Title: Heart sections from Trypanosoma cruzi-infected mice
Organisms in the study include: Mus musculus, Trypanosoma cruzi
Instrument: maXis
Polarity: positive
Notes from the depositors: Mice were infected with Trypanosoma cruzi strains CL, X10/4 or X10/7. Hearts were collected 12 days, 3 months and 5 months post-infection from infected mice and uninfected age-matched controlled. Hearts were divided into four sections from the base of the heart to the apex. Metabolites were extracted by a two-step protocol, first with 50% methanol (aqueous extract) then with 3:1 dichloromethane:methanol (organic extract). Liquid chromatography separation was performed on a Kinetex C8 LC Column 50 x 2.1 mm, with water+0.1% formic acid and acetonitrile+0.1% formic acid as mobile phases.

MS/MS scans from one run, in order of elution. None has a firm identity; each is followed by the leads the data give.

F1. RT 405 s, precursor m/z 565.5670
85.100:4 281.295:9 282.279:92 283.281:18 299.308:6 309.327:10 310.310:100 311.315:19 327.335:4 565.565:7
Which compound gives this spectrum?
Likely N-[2-(hexadecanoylamino)ethyl]octadecanamide, CCCCCCCCCCCCCCCCCC(=O)NCCNC(=O)CCCCCCCCCCCCCCC or a close isomer (C36H72N2O2, [M+H]+). Class: Fatty Acyls.
Structure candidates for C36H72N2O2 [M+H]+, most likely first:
N-[2-(hexadecanoylamino)ethyl]octadecanamide, CCCCCCCCCCCCCCCCCC(=O)NCCNC(=O)CCCCCCCCCCCCCCC: 0.73
not listed: 0.27
Peak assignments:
281.295 C18H37N2+
282.279 C18H36NO+
309.327 C20H41N2+
310.310 C20H40NO+
327.335 C20H43N2O+
565.565 C36H73N2O2+ precursor

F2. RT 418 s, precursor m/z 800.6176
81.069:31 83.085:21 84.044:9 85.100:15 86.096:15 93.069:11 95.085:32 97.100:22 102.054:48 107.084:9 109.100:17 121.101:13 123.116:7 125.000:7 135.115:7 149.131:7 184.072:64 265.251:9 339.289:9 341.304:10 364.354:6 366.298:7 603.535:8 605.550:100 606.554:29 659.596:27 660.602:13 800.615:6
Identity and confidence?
Best ion formula, uncertain: C45H87NO8P+. Class: Glycerophospholipids.
Peak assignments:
81.069 C6H9+
83.085 C6H11+
84.044 C4H6NO+
85.100 C6H13+
86.096 C5H12N+
93.069 C7H9+
95.085 C7H11+
97.100 C7H13+
102.054 C4H8NO2+
107.084 C8H11+
109.100 C8H13+
121.101 C9H13+
123.116 C9H15+
135.115 C10H15+
149.131 C11H17+
265.251 C18H33O+
339.289 C21H39O3+
341.304 C21H41O3+
364.354 C24H46NO+
366.298 C22H40NO3+
603.535 C39H71O4+
605.550 C39H73O4+
659.596 C43H79O4+
800.615 C45H87NO8P+ precursor

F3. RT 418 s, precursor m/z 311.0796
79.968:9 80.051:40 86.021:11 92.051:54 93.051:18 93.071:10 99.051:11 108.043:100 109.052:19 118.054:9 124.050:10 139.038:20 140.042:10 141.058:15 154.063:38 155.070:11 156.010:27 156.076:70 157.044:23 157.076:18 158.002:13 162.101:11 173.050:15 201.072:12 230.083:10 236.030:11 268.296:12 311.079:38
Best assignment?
[M+H]+ of C12H14N4O4S; best candidate, uncertain: Sulfadimethoxine, COc1cc(NS(=O)(=O)c2ccc(N)cc2)nc(OC)n1. Class: Benzene and substituted derivatives.
Structure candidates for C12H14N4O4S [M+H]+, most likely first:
Sulfadimethoxine, COc1cc(NS(=O)(=O)c2ccc(N)cc2)nc(OC)n1: 0.61
Sulfadoxine, COc1ncnc(NS(=O)(=O)c2ccc(N)cc2)c1OC: 0.21
sulphamoprine, COc1cc(OC)nc(NS(=O)(=O)c2ccc(N)cc2)n1: 0.14
not listed: 0.04
Peak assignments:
92.051 C3H10NS+
108.043 C6H6NO+
124.050 C5H6N3O+
139.038 C7H7O3+
155.070 C8H11O3+
156.010 C6H6NO2S+
156.076 C6H10N3O2+
157.044 C6H9N2OS+
157.076 C10H9N2+
158.002 C4H4N3O2S+
162.101 C9H12N3+
311.079 C12H15N4O4S+ precursor

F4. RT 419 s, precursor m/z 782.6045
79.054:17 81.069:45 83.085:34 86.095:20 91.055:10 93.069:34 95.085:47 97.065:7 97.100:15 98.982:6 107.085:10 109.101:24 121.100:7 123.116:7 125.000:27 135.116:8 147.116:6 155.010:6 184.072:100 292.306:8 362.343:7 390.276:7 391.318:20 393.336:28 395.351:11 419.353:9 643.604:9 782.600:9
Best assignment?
Best ion formula, uncertain: C45H85NO7P+. Class: Glycerophospholipids.
Peak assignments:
79.054 C6H7+
81.069 C6H9+
83.085 C6H11+
86.095 C5H12N+
91.055 C7H7+
93.069 C7H9+
95.085 C7H11+
97.065 C6H9O+
97.100 C7H13+
98.982 H4O4P+
107.085 C8H11+
109.101 C8H13+
121.100 C9H13+
123.116 C9H15+
135.116 C10H15+
147.116 C11H15+
155.010 C3H8O5P+
362.343 C24H44NO+
391.318 C25H43O3+
395.351 C25H47O3+
643.604 C43H79O3+
782.600 C45H85NO7P+ precursor

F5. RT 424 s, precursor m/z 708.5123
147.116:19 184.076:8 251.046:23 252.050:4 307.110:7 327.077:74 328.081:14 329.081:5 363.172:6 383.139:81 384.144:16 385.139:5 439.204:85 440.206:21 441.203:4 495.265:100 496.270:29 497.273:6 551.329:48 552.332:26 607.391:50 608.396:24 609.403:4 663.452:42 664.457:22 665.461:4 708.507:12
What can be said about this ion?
Precursor loses C2H7N to 663.452. By mass alone: 147.116 C11H15+.

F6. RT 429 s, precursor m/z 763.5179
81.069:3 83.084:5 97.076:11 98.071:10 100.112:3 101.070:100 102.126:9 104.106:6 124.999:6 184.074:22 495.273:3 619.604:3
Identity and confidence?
By mass alone: 104.106 C5H14NO+, 102.126 C6H16N+, 101.070 C4H9N2O+, 97.076 C5H9N2+.

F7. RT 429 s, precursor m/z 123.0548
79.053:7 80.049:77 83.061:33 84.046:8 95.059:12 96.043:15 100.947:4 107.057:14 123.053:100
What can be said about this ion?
[M+H]+ of C6H6N2O, probably Nicotinamide, NC(=O)c1cccnc1. Class: Pyridines and derivatives.
Structure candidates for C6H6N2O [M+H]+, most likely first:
Nicotinamide, NC(=O)c1cccnc1: 0.85
Isonicotinamide, NC(=O)c1ccncc1: 0.06
not listed: 0.09
Peak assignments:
80.049 C5H6N+ (loss of HNCO)
95.059 C5H7N2+ (loss of CO)
96.043 C5H6NO+ (loss of HCN)
123.053 C6H7N2O+ precursor

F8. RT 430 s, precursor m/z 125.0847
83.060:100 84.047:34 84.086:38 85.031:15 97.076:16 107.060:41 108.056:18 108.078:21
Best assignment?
Unassigned.

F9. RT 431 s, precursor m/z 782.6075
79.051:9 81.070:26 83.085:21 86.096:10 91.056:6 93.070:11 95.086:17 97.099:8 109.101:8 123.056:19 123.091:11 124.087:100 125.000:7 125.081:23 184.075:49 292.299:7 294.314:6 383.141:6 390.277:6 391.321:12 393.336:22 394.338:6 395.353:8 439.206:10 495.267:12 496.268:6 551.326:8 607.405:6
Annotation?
A weak lead: PE 40:2, C45H86NO8P, [M+H-H2O]+.
Peak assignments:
81.070 C6H9+
83.085 C6H11+
86.096 C5H12N+
93.070 C7H9+
95.086 C7H11+
97.099 C7H13+
109.101 C8H13+
292.299 C20H38N+
294.314 C20H40N+
391.321 C25H43O3+
393.336 C25H45O3+

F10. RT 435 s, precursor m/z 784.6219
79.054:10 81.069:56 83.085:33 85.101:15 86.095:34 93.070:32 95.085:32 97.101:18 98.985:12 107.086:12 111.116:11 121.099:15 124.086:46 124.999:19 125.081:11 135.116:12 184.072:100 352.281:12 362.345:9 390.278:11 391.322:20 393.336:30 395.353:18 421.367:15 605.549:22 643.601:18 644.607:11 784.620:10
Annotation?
Best ion formula, uncertain: C45H87NO7P+. Class: Glycerophospholipids.
Peak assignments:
79.054 C6H7+
81.069 C6H9+
83.085 C6H11+
85.101 C6H13+
86.095 C5H12N+
93.070 C7H9+
95.085 C7H11+
97.101 C7H13+
98.985 H4O4P+
107.086 C8H11+
111.116 C8H15+
121.099 C9H13+
135.116 C10H15+
352.281 C21H38NO3+
393.336 C25H45O3+
421.367 C27H49O3+
605.549 C39H73O4+
643.601 C43H79O3+
644.607 C39H83NO3P+
784.620 C45H87NO7P+ precursor

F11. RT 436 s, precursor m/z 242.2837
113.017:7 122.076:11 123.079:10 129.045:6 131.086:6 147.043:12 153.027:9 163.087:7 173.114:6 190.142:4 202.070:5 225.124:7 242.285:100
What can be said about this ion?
The ion is C16H36N+. A better scan would help confirm this.

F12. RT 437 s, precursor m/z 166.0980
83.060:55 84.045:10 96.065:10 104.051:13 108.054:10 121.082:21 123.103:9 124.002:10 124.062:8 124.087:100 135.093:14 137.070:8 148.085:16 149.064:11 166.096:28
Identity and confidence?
Best ion formula, uncertain: C8H12N3O+.
Peak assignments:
83.060 C4H7N2+ (loss of C4H5NO)
84.045 C4H6NO+ (loss of C4H6N2)
108.054 C5H6N3+ (loss of C3H6O)
124.087 C6H10N3+ (loss of C2H2O)
137.070 C7H9N2O+ (loss of CH3N)
148.085 C8H10N3+ (loss of H2O)
166.096 C8H12N3O+ precursor

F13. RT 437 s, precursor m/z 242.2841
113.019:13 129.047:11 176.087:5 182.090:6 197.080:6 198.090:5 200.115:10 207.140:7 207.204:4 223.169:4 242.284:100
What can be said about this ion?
Best ion formula, uncertain: C16H36N+.

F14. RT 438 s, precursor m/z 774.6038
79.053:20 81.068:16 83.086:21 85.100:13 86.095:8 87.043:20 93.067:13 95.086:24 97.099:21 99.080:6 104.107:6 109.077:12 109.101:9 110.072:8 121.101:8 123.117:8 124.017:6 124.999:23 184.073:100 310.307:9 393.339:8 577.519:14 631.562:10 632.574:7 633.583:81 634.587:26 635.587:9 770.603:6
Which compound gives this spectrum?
Best ion formula, uncertain: C43H85NO8P+. Class: Glycerophospholipids.
Peak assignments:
79.053 C6H7+
81.068 C6H9+
83.086 C6H11+
85.100 C6H13+
86.095 C5H12N+
87.043 C4H7O2+
95.086 C7H11+
99.080 C6H11O+
104.107 C5H14NO+
109.101 C8H13+
121.101 C9H13+
123.117 C9H15+
310.307 C20H40NO+
577.519 C37H69O4+
631.562 C41H75O4+
633.583 C41H77O4+

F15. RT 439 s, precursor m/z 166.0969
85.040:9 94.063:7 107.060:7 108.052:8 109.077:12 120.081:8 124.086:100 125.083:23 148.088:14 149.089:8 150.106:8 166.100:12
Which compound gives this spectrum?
C8H12N3O+; most likely C8H11N3O as [M+H]+. No structure assigned.
Structure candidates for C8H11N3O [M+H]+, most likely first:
N-(2,5-dimethylpyrimidin-4-yl)acetamide, CC(=O)Nc1nc(C)ncc1C (in silico): 0.09
CC(=O)Nc1cnc(C)nc1C (in silico): 0.04
CC(=O)Nc1nc(C)cnc1C (in silico): 0.04
not listed: 0.83
Peak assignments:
85.040 C3H5N2O+ (loss of C5H7N)
94.063 C6H8N+ (loss of C2H4N2O)
107.060 C6H7N2+ (loss of C2H5NO)
124.086 C6H10N3+ (loss of C2H2O)
